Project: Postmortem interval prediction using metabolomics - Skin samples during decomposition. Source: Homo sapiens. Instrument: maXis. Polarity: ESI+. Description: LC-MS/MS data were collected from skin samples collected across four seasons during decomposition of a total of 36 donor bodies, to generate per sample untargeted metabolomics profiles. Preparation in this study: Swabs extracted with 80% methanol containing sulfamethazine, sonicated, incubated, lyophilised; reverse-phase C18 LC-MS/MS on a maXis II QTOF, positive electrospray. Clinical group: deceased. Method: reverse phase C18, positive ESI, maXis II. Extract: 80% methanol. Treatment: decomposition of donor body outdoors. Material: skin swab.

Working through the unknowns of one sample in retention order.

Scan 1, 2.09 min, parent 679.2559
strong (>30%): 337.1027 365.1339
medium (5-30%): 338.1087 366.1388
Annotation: Tentative formulas, best first: C33H43O15+, score 0.46.

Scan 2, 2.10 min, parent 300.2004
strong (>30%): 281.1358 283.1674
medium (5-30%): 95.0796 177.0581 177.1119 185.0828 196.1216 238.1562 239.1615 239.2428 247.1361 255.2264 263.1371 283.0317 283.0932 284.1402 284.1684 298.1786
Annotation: Composition C12H30NO7+; not identified further. This scan alone may not settle the call. Much of the strong signal is not assigned to this ion.

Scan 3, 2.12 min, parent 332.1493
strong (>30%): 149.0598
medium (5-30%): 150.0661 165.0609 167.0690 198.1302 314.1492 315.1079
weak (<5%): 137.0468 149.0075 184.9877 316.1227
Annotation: Tentative composition C18H22NO5+.
Peak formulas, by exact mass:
  149.0598 C9H9O2+
  167.0690 C9H11O3+

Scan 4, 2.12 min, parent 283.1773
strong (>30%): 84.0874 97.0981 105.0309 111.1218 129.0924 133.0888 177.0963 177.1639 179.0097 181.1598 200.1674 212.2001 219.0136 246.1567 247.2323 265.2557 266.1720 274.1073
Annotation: Tentative composition C12H27O7+. This scan alone may not settle the call. Much of the strong signal is not assigned to this ion.

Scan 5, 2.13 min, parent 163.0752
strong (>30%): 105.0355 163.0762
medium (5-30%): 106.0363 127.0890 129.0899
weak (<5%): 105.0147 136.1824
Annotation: Composition C10H11O2+; not identified further. This scan alone may not settle the call.

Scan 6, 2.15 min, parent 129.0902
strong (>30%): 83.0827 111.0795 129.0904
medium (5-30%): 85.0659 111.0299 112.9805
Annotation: Ion C7H13O2+, likely [M+H]+ of C7H12O2; structure open.
Peak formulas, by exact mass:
  85.0659 C5H9O+ loss of C2H4O
  111.0795 C7H11O+ loss of H2O
  129.0904 C7H13O2+ precursor
Possible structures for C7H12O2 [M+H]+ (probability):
  0.09 2-ethyl-2-methyloxolan-3-one, CCC1(C)OCCC1=O
  0.06 3,4-dimethyloxan-2-one, CC1CCOC(=O)C1C
  0.06 CC1CCC(=O)OC1C
  0.06 5-propyloxolan-2-one, CCCC1CCC(=O)O1
  0.73 not listed

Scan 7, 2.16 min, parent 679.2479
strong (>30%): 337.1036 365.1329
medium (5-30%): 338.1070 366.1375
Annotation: Tentative composition C35H35N8O5S+. This scan alone may not settle the call.
Possible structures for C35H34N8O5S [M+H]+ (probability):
  0.24 [C-]#[N+]C(=Cc1cc2c(s1)-c1ccc(N(C)CCOC(=O)NCc3ccc(COc4nc(N)nc5nc[nH]c45)cc3)cc1C2(C)C)C(=O)OC
  0.07 COC(=O)C(C#N)=Cc1cc2c(s1)-c1ccc(N(C)CCOC(=O)NCc3ccc(COc4nc(N)nc5nc[nH]c45)cc3)cc1C2(C)C
  0.69 not listed

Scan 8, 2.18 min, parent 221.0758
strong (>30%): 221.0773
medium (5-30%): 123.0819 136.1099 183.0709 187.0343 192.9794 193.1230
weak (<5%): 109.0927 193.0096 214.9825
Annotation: Composition C10H14NaO4+; not identified further. Another ion of the same compound would help confirm this.
